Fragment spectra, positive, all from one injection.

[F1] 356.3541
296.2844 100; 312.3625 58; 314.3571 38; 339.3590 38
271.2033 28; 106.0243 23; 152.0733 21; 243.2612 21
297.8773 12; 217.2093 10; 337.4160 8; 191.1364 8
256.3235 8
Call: The ion is C22H46NO2+. Some main peaks are unassigned, so the spectrum may be mixed. Observed at 1784 s.

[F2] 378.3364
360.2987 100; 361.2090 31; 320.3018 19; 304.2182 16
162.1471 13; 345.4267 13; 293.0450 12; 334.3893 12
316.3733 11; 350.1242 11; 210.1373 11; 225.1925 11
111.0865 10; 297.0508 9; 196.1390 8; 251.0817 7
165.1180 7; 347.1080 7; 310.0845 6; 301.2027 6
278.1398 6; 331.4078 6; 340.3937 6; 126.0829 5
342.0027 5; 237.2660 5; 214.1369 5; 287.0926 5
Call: Best ion formula, uncertain: C22H45NNaO2+. Another ion of the same compound would help confirm this. Some main peaks are unassigned, so the spectrum may be mixed. Observed at 1791 s.

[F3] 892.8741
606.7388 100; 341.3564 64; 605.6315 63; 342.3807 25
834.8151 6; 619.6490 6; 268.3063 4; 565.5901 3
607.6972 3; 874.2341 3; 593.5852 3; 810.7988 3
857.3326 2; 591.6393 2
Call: Best ion formula, uncertain: C57H114NO5+. Observed at 1794 s.

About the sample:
Organism: Homo sapiens
Mass spectrometer: LTQ Orbitrap Velos
This injection: strain: HEK293T; treatment: viral protein NSP4 plasmid; time: 48 h; material: cells
Project: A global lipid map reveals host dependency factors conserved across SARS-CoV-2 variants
